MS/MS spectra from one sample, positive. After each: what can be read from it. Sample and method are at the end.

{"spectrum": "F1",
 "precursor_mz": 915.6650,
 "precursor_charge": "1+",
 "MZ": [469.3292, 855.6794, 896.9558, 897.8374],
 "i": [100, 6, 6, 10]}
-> Best ion formula, uncertain: C56H92NaO8+. A better scan would help confirm this. Retention time: 89.4 min.

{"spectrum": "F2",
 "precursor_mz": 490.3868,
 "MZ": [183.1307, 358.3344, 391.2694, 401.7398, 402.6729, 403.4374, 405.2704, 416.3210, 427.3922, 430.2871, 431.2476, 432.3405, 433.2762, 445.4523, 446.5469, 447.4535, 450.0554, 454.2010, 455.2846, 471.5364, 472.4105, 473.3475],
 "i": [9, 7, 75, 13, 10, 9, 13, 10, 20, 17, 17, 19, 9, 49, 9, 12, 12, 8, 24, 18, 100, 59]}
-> Best ion formula, uncertain: C30H52NO4+. Retention time: 89.6 min.

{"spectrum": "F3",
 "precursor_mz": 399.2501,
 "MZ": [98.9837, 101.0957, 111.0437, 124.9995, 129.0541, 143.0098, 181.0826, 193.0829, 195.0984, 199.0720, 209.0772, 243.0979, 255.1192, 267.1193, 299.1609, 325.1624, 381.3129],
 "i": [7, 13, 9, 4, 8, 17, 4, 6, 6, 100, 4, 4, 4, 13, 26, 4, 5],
 "assignment": ["H4O4P+", "C6H13O+", "C6H7O2+", "C2H6O4P+", "C6H9O3+", "C2H8O5P+", "", "", "", "C6H16O5P+", "", "C8H20O6P+", "", "", "C12H28O6P+", "", ""]}
-> Likely Tri(butoxyethyl)phosphate, CCCCOCCOP(=O)(OCCOCCCC)OCCOCCCC or a close isomer (C18H39O7P, [M+H]+). Retention time: 89.0 min.
Ranked candidates for C18H39O7P [M+H]+: 44% Tri(butoxyethyl)phosphate, CCCCOCCOP(=O)(OCCOCCCC)OCCOCCCC; 56% other

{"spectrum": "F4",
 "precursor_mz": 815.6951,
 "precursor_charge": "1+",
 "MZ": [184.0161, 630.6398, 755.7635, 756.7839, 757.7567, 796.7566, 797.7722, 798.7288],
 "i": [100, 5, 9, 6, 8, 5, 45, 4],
 "assignment": ["C7H7NO3P+", "", "", "", "", "", "", ""]}
-> Best ion formula, uncertain: C47H96N2O6P+. Retention time: 88.8 min.

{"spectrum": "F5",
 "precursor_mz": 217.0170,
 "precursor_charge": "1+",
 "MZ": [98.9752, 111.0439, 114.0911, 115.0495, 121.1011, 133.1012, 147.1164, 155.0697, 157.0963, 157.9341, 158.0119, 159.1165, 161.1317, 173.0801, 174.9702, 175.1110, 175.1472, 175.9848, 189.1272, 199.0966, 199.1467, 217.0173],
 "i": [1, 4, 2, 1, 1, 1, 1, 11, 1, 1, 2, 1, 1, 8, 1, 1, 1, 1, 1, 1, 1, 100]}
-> Mass differences fit C3H6 to 174.9702. By mass alone: 111.0439 C6H7O2+. Retention time: 89.1 min.

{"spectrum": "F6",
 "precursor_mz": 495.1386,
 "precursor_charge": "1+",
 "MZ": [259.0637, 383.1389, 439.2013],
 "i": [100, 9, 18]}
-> Tentative formulas, best first: C23H28O10P+ 0.08. Retention time: 89.3 min.

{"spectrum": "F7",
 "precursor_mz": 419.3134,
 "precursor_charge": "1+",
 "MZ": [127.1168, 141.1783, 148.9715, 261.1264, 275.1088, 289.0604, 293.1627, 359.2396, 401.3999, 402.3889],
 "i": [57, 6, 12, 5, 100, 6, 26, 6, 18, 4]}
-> Ion formula C26H43O4+; adduct and structure open. A better scan would help confirm this. Much of the strong signal is not assigned to this ion. Retention time: 89.9 min.

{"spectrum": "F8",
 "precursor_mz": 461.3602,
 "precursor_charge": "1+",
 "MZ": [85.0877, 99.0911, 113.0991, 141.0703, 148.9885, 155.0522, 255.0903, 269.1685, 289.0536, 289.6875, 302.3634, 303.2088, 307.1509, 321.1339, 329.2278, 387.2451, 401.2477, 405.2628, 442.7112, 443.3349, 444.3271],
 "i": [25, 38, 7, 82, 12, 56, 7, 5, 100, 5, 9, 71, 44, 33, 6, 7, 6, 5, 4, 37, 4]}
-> Best ion formula, uncertain: C29H49O4+. A better scan would help confirm this. Much of the strong signal is not assigned to this ion. Retention time: 89.8 min.

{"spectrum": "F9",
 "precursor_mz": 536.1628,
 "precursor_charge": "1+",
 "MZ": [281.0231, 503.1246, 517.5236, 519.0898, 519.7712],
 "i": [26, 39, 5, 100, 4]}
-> Reads as siloxane background ion. A better scan would help confirm this. Retention time: 89.1 min.

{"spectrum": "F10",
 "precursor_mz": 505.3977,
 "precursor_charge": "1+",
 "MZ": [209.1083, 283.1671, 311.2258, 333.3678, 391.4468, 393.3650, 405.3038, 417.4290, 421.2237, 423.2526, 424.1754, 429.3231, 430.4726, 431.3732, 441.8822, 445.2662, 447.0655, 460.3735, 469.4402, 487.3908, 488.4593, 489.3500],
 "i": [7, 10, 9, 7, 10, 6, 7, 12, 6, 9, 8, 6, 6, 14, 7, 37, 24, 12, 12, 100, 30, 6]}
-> Best ion formula, uncertain: C30H53N2O4+. A better scan would help confirm this. Retention time: 89.6 min.

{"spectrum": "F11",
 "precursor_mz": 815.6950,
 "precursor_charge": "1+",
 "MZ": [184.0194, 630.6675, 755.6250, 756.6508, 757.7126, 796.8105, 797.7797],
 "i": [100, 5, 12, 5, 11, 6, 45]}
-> Best ion formula, uncertain: C47H96N2O6P+. Retention time: 89.9 min.

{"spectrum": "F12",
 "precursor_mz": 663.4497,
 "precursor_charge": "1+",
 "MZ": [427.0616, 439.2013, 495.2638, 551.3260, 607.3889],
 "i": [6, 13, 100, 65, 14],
 "assignment": ["", "C26H32O4P+", "C30H40O4P+", "C34H48O4P+", "C38H56O4P+"]}
-> Likely Tris(2,4-di-tert-butylphenyl)phosphate, CC(C)(C)c1ccc(OP(=O)(Oc2ccc(C(C)(C)C)cc2C(C)(C)C)Oc2ccc(C(C)(C)C)cc2C(C)(C)C)c(C(C)(C)C)c1 (C42H63O4P, [M+H]+). Class: Organic phosphoric acids and derivatives. Retention time: 89.7 min.
Ranked candidates for C42H63O4P [M+H]+: 80% Tris(2,4-di-tert-butylphenyl)phosphate, CC(C)(C)c1ccc(OP(=O)(Oc2ccc(C(C)(C)C)cc2C(C)(C)C)Oc2ccc(C(C)(C)C)cc2C(C)(C)C)c(C(C)(C)C)c1; 4% tris(3,5-ditert-butylphenyl) phosphate, CC(C)(C)c1cc(OP(=O)(Oc2cc(C(C)(C)C)cc(C(C)(C)C)c2)Oc2cc(C(C)(C)C)cc(C(C)(C)C)c2)cc(C(C)(C)C)c1; 16% other

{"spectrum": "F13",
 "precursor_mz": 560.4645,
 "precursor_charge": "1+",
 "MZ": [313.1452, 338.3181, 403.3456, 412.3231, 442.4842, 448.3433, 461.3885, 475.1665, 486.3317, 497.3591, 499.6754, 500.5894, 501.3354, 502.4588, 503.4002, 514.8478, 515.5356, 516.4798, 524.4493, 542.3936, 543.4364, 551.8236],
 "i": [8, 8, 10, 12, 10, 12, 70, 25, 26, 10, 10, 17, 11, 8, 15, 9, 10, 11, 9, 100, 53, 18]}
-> Best ion formula, uncertain: C35H62NO4+. A better scan would help confirm this. Retention time: 90.1 min.

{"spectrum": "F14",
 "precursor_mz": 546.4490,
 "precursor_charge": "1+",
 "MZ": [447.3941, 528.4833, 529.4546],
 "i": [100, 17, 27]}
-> Best ion formula, uncertain: C34H60NO4+. A better scan would help confirm this. Retention time: 89.2 min.

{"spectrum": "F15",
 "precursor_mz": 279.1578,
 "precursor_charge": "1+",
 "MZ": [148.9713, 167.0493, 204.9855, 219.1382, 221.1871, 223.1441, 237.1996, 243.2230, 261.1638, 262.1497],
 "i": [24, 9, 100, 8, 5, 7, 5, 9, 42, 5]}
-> Ion formula C16H23O4+; adduct and structure open. A better scan would help confirm this. Much of the strong signal is not assigned to this ion. Retention time: 89.3 min.

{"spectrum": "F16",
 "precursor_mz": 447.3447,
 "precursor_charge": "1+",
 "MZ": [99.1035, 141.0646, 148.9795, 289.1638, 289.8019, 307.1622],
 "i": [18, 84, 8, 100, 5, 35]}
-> Best ion formula, uncertain: C28H47O4+. A better scan would help confirm this. Much of the strong signal is not assigned to this ion. Retention time: 89.6 min.

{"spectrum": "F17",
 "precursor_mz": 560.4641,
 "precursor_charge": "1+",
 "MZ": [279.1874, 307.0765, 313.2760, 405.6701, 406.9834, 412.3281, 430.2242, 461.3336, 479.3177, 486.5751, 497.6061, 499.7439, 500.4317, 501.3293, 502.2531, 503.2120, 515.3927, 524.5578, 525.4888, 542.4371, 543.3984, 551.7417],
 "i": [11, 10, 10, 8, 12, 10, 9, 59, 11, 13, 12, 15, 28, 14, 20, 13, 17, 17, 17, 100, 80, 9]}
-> Best ion formula, uncertain: C35H62NO4+. A better scan would help confirm this. Much of the strong signal is not assigned to this ion. Retention time: 89.0 min.

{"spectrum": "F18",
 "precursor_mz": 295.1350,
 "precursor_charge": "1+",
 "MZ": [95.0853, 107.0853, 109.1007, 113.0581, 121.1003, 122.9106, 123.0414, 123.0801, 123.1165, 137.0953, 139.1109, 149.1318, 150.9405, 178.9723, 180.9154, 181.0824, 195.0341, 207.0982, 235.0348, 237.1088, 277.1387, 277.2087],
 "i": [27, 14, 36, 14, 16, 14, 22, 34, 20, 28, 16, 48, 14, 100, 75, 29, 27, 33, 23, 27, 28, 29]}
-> By mass alone: 149.1318 C11H17+, 123.1165 C9H15+, 121.1003 C9H13+, 109.1007 C8H13+, 107.0853 C8H11+, 95.0853 C7H11+. Retention time: 88.9 min.

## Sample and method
Organism or sample type: Mus musculus
Acquired on: LTQ Orbitrap Velos Pro
Time: 2 days
Method: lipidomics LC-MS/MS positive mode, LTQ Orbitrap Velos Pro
Material: lung
Project: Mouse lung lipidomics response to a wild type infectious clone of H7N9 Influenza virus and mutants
Keywords: omics, lipidomics, H7N9
